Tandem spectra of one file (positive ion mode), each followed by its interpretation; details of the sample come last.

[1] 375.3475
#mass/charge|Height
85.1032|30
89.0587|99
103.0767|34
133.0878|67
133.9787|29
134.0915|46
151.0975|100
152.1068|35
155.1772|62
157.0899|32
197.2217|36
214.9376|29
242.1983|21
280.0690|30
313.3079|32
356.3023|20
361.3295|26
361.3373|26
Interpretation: By mass alone: 103.0767 C5H11O2+, 89.0587 C4H9O2+. Commonly read as 89.0587 (polyethylene glycol unit), though other structures fit. Formula: undetermined. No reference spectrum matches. It comes off at 8.4 min.

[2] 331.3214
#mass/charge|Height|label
85.1027|13|
89.0594|36|
90.0650|17|
91.0544|9|
99.1153|12|C7H15+
107.0702|100|C4H11O3+
108.0709|9|
108.0895|15|
111.1157|16|C8H15+
125.0858|18|
153.1606|13|
165.1137|10|
170.2079|13|
230.1408|9|
252.1845|9|
313.2782|9|
313.3028|12|
329.1828|14|
Interpretation: Ion C20H43O3+, likely [M+H]+ of C20H42O3; structure open. A better scan would help confirm this. It comes off at 8.4 min.
Chance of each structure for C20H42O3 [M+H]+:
- 2-(2-hexadecoxyethoxy)ethanol, CCCCCCCCCCCCCCCCOCCOCCO (0.19)
- other (0.81)

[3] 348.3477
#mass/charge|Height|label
86.1003|14|
87.0417|14|
89.0604|53|
107.0707|90|C4H11O3+
127.1465|12|
127.1644|13|
178.8773|8|
239.1268|9|
243.8163|11|
248.1534|11|
309.2831|11|
312.2937|9|
322.7187|13|
322.9187|15|
331.3192|100|C20H43O3+
331.3758|10|
332.3223|26|
333.3377|11|
Interpretation: Ion formula probably C20H46NO3+. It comes off at 8.4 min.

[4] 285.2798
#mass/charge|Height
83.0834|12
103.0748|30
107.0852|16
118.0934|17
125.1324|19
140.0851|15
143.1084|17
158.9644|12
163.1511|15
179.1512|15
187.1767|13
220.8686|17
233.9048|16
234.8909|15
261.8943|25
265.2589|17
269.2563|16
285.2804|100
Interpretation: Ion formula probably C18H37O2+. Some main peaks are unassigned, so the spectrum may be mixed. It comes off at 8.5 min.

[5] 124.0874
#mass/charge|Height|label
75.9409|9|
83.0615|14|C4H7N2+
124.0870|100|C6H10N3+ precursor
Interpretation: Ion formula probably C6H10N3+. A better scan would help confirm this. It comes off at 8.5 min.

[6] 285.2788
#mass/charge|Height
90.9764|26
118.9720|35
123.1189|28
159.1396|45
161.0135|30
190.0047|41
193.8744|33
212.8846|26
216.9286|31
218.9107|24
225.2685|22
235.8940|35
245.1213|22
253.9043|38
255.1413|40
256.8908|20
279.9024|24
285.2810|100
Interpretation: Ion formula C18H37O2+; adduct and structure open. A better scan would help confirm this. Some main peaks are unassigned, so the spectrum may be mixed. It comes off at 8.6 min.

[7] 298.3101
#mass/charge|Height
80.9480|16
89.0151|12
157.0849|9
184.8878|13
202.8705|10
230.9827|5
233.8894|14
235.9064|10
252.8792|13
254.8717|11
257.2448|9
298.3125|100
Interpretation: Ion formula probably C19H40NO+. It comes off at 8.6 min.

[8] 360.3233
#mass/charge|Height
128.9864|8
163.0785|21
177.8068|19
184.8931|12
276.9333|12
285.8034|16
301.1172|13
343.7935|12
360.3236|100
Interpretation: Ion formula C22H43NNaO+; adduct and structure open. This ion alone may not settle the call. It comes off at 8.7 min.

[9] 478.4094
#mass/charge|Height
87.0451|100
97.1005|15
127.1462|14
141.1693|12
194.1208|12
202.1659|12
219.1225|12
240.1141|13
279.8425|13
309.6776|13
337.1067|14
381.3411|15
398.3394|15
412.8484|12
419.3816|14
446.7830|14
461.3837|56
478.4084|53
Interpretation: Losses from the precursor: NH3 to 461.3837. By mass alone: 97.1005 C7H13+, 87.0451 C4H7O2+. Ranked ion formulas (unconfirmed): C26H56NO6+ (43% of fragment height). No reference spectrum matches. It comes off at 8.8 min.

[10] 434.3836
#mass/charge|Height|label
87.0434|100|C4H7O2+
88.0444|7|
89.0602|12|
99.1210|7|
113.1365|8|
125.1346|10|
133.0898|9|
151.0984|9|
184.8880|8|
229.0020|7|
252.8748|9|
320.8569|8|
349.1859|8|
375.3447|11|C22H47O4+
401.8075|10|
417.3590|27|C24H49O5+
418.3630|12|
434.3781|23|
Interpretation: Ion formula probably C24H52NO5+. It comes off at 8.9 min.

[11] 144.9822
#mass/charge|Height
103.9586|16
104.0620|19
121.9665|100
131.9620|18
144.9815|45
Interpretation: Likely iron adduct ion: FeC3H7NO2+. It comes off at 9.1 min.

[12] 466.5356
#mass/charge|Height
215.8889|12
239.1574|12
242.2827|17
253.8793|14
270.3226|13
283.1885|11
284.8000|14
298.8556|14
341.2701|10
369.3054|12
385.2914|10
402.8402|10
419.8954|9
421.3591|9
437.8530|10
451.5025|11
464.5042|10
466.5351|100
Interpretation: Ion formula probably C32H68N+. It comes off at 9.1 min.

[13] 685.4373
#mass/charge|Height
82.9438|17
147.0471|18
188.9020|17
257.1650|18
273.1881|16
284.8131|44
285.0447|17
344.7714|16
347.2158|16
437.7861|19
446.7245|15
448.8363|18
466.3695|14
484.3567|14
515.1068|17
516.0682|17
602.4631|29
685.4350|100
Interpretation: Ion formula C42H63NaO4P+; adduct and structure open. This ion alone may not settle the call. Some main peaks are unassigned, so the spectrum may be mixed. It comes off at 9.2 min.

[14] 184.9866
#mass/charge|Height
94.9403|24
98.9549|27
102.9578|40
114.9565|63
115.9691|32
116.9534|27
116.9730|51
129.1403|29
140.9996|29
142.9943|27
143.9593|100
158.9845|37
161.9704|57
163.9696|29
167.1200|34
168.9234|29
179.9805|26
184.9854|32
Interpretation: Likely inorganic or metal-containing ion. A better scan would help confirm this. It comes off at 9.2 min.

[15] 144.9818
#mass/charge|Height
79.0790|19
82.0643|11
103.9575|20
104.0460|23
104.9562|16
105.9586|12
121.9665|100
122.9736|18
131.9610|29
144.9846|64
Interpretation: Likely inorganic or metal-containing ion. It comes off at 9.3 min.

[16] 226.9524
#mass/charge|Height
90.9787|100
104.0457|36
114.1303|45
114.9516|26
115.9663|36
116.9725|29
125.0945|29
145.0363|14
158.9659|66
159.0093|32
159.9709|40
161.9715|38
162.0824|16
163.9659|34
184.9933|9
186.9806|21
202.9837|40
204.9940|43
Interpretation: Likely inorganic or metal-containing ion. A better scan would help confirm this. It comes off at 9.4 min.

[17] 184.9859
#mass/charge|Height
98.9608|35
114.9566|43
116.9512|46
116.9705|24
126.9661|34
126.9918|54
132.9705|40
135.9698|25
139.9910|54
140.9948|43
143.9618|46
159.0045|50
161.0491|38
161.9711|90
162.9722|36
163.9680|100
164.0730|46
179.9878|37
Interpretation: Likely inorganic or metal-containing ion. A better scan would help confirm this. It comes off at 9.4 min.

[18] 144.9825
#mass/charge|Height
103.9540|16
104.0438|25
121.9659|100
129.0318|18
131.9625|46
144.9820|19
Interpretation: Likely inorganic or metal-containing ion. It comes off at 9.5 min.

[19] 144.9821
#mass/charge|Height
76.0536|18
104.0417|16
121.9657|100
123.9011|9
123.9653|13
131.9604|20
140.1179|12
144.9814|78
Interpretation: Likely inorganic or metal-containing ion. A better scan would help confirm this. It comes off at 9.5 min.

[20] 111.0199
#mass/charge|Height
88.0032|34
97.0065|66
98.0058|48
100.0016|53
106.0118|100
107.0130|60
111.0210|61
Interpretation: Ion formula probably C2H8O3P+. A better scan would help confirm this. Some main peaks are unassigned, so the spectrum may be mixed. It comes off at 9.5 min.

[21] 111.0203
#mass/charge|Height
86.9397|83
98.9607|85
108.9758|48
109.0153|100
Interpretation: Ion formula probably C2H8O3P+. A better scan would help confirm this. Some main peaks are unassigned, so the spectrum may be mixed. It comes off at 9.6 min.

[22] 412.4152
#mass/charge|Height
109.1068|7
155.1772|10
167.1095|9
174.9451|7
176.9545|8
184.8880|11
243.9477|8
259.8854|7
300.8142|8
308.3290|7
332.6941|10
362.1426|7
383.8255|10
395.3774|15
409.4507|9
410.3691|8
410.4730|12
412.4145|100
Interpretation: Ion formula probably C26H54NO2+. It comes off at 9.6 min.

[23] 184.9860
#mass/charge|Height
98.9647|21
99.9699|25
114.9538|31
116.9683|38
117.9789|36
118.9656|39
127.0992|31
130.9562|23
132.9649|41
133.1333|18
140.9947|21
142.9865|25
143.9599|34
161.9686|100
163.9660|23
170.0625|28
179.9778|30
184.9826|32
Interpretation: Likely inorganic or metal-containing ion. A better scan would help confirm this. It comes off at 9.6 min.

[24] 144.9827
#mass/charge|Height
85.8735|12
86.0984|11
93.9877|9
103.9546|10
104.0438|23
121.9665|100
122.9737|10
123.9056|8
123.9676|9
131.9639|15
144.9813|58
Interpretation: Likely inorganic or metal-containing ion. It comes off at 9.6 min.

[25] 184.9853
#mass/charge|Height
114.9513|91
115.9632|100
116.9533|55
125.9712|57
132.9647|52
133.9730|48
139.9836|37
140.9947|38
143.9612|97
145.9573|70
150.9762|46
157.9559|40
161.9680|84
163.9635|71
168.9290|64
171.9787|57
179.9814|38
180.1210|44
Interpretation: Likely inorganic or metal-containing ion. A better scan would help confirm this. It comes off at 9.7 min.

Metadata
Study organism: Homo sapiens
Acquired on: maXis
Study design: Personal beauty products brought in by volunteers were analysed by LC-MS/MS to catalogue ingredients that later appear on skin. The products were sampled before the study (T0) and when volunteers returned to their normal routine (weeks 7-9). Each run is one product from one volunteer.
Method: UPLC-Q-TOF maXis positive mode
Material: personal beauty product
Study: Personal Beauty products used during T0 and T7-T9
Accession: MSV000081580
